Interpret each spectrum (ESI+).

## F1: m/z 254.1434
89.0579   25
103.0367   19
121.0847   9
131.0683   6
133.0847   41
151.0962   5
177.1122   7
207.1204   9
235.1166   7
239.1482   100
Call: Formula: undetermined. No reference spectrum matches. Observed at 1.8 min.

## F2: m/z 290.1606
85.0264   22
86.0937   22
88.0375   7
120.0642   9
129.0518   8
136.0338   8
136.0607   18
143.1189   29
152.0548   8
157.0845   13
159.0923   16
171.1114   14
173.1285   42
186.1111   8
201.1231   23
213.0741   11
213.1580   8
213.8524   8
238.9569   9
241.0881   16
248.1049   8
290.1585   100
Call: Small ions: 171.1114 C8H15N2O2+, 136.0607 C5H6N5+. Often a marker: 136.0607 (protonated adenine); isomers are possible. Formula: undetermined. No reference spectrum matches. Observed at 1.0 min.

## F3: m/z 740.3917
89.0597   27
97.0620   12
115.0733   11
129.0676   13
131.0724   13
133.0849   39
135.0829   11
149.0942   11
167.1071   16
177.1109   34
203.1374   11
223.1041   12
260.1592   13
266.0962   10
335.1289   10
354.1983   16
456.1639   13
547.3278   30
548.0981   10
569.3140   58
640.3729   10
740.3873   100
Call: Small ions: 133.0849 C6H13O3+, 89.0597 C4H9O2+. Often a marker: 133.0849 (polyethylene glycol unit), 89.0597 (polyethylene glycol unit); isomers are possible. Formula: undetermined. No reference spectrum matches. Observed at 2.8 min.

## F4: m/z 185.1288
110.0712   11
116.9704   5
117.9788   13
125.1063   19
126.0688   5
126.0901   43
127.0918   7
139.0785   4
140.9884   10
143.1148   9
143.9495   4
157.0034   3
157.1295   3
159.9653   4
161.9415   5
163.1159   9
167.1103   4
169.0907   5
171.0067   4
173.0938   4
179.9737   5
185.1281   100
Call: Ion formula C9H17N2O2+; adduct and structure open. This scan alone may not settle the call. Observed at 1.2 min.

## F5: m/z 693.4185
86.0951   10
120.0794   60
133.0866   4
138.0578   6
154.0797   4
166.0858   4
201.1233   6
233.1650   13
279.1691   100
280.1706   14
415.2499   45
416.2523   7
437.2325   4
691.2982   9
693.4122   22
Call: Small ions: 120.0794 C8H10N+, 86.0951 C5H12N+. Often a marker: 120.0794 (phenylalanine immonium); isomers are possible. Formula: undetermined. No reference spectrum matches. Observed at 2.6 min.

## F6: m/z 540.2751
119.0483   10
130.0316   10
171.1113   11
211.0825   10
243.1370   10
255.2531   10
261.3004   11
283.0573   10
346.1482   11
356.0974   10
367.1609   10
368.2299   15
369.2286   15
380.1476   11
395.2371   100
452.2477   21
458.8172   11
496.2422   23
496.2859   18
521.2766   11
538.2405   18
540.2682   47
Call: Small ions: 171.1113 C8H15N2O2+. Formula: undetermined. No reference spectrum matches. Observed at 2.2 min.

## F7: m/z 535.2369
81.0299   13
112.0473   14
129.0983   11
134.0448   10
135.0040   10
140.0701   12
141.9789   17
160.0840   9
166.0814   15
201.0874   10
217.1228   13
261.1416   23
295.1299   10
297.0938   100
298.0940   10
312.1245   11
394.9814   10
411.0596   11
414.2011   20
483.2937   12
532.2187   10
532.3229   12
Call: Small ions: 140.0701 C7H10NO2+. Formula: undetermined. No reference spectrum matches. Observed at 1.7 min.

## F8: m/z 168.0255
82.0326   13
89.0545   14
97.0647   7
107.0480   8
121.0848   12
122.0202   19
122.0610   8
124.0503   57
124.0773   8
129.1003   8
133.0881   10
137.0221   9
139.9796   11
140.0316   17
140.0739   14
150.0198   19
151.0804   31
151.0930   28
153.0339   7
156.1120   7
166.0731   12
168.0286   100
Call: Precursor loses CH2O2 to 122.0202. Formula: undetermined. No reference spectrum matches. Observed at 0.6 min.

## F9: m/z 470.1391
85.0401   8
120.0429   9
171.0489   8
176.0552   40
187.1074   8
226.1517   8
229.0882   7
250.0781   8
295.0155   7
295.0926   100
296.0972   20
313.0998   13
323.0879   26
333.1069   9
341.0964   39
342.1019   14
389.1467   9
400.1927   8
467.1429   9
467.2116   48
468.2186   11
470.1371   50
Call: Ion C20H20N7O7+, likely [M+H]+ of C20H19N7O7; structure open. Confidence 0.83. Observed at 2.1 min.
Possible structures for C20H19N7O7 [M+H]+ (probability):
  0.30 N=c1nc(O)c2nc(CN(C=O)c3ccc(C(=O)NC(CCC(=O)O)C(=O)O)cc3)cnc2[nH]1
  0.07 Nc1nc2ncc(CNc3ccc(C(=O)NC(CC(C=O)C(=O)O)C(=O)O)cc3)nc2c(=O)[nH]1
  0.07 Nc1nc2ncc(CNc3ccc(C(=O)NC(CCC(=O)OC=O)C(=O)O)cc3)nc2c(=O)[nH]1
  0.03 O=CNc1nc2ncc(CNc3ccc(C(=O)NC(CCC(=O)O)C(=O)O)cc3)nc2c(=O)[nH]1 (in silico)
  0.53 something else
Annotated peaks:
  470.1371 C20H20N7O7+ precursor
  341.0964 C15H13N6O4+
  176.0552 C7H6N5O+
  120.0429 C7H6NO+

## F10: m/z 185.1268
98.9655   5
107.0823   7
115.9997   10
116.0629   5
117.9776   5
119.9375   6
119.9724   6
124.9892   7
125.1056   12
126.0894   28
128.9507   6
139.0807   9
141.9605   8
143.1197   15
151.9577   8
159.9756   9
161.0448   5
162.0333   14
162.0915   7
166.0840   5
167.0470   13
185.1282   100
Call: Ion formula C9H17N2O2+; adduct and structure open. This scan alone may not settle the call. Observed at 1.1 min.

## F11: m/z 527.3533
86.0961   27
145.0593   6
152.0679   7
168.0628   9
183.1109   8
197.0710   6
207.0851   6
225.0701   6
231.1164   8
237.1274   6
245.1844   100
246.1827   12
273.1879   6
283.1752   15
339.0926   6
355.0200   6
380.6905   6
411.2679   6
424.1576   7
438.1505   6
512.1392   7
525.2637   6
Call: Small ions: 145.0593 C5H9N2O3+, 86.0961 C5H12N+. Often a marker: 86.0961 (leucine or isoleucine immonium); isomers are possible. Formula: undetermined. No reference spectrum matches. Observed at 2.1 min.

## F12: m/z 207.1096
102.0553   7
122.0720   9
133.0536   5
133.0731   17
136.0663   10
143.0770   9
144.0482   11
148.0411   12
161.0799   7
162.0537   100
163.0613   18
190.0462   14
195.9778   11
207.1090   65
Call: Ion formula probably C9H16N2NaO2+. Another ion of the same compound would help confirm this. Observed at 1.1 min.

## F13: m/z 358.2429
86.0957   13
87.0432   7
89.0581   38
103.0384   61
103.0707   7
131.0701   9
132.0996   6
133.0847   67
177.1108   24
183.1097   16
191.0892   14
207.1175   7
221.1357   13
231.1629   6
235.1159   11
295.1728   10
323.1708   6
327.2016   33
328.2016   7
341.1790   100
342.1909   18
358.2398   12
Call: Small ions: 133.0847 C6H13O3+, 103.0384 C4H7O3+, 87.0432 C4H7O2+, 86.0957 C5H12N+. Often a marker: 133.0847 (polyethylene glycol unit); isomers are possible. Formula: undetermined. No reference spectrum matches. Observed at 2.3 min.

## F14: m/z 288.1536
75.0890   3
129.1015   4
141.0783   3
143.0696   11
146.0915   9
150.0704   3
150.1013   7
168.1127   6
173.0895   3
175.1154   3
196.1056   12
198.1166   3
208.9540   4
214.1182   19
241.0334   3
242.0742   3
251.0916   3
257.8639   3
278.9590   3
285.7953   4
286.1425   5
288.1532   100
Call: Small ions: 150.1013 C8H12N3+, 143.0696 C7H11O3+, 129.1015 C6H13N2O+. Formula: undetermined. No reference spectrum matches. Observed at 0.7 min.

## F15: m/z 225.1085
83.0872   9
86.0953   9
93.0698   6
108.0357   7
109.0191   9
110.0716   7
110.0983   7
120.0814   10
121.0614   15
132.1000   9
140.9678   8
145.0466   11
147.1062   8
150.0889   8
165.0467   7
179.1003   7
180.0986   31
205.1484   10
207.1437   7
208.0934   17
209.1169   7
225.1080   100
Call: Small ions: 86.0953 C5H12N+. Often a marker: 86.0953 (leucine or isoleucine immonium); isomers are possible. Formula: undetermined. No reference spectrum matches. Observed at 2.5 min.

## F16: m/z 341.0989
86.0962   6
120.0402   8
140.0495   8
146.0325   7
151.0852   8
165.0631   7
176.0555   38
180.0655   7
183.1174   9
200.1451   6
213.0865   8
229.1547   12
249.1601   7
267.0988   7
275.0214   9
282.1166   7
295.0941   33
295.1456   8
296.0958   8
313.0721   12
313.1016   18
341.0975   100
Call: Ion formula probably C15H13N6O4+. Observed at 2.2 min.

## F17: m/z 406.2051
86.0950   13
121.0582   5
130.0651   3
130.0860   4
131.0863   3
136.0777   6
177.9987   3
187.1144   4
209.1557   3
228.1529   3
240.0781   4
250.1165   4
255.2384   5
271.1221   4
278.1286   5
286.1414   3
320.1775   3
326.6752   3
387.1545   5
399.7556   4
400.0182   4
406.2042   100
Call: Small ions: 86.0950 C5H12N+. Often a marker: 86.0950 (leucine or isoleucine immonium); isomers are possible. Formula: undetermined. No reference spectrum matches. Observed at 2.4 min.

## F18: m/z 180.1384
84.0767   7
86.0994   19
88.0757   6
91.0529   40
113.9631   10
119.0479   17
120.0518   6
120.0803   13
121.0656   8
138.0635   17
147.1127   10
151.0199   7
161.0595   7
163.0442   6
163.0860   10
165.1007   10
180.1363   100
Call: Ion formula probably C11H18NO+. This scan alone may not settle the call. Observed at 0.9 min.

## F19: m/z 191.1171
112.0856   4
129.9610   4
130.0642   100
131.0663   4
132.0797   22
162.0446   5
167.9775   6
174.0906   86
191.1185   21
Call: Tentatively Tryptophanol, NC(CO)Cc1c[nH]c2ccccc12 (C11H14N2O, [M+H]+). Confidence 0.69. Observed at 1.8 min.
Possible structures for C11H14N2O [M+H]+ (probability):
  0.69 Tryptophanol, NC(CO)Cc1c[nH]c2ccccc12
  0.31 something else
Annotated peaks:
  191.1185 C11H15N2O+ precursor
  174.0906 C11H12NO+
  132.0797 C9H10N+
  130.0642 C9H8N+

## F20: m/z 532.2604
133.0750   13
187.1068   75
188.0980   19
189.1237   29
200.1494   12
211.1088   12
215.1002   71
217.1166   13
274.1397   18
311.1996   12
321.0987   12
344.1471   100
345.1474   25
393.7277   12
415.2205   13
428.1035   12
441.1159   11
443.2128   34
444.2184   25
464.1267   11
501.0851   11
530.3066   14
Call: Small ions: 133.0750 C8H9N2+. Formula: undetermined. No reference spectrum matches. Observed at 2.1 min.

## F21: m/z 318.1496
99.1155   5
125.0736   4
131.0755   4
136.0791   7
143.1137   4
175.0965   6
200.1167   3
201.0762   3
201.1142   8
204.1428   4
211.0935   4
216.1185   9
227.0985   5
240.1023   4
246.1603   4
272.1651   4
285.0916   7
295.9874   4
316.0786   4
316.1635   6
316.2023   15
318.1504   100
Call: Precursor loses C6H6 to 240.1023. Small ions: 99.1155 C7H15+. Formula: undetermined. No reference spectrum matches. Observed at 2.1 min.

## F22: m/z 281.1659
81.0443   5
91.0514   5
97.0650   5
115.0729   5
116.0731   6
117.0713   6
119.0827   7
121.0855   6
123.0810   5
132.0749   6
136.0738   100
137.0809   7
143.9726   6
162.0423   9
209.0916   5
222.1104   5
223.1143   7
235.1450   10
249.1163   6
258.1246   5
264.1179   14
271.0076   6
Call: Formula: undetermined. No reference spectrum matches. Observed at 1.2 min.

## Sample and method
Species: Homo sapiens
Acquired on: maXis impact HD
Study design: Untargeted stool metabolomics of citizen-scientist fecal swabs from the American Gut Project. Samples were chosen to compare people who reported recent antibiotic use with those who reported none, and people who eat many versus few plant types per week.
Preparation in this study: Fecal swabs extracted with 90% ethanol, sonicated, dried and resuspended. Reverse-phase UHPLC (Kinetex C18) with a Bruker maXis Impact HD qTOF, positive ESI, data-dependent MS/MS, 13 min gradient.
Sample metadata: method: reverse-phase C18 LC-MS, maXis Impact HD qTOF; material: stool (fecal swab); extract: 90% ethanol-water
Data set: American Gut Phase 1 - Metabolomics
MassIVE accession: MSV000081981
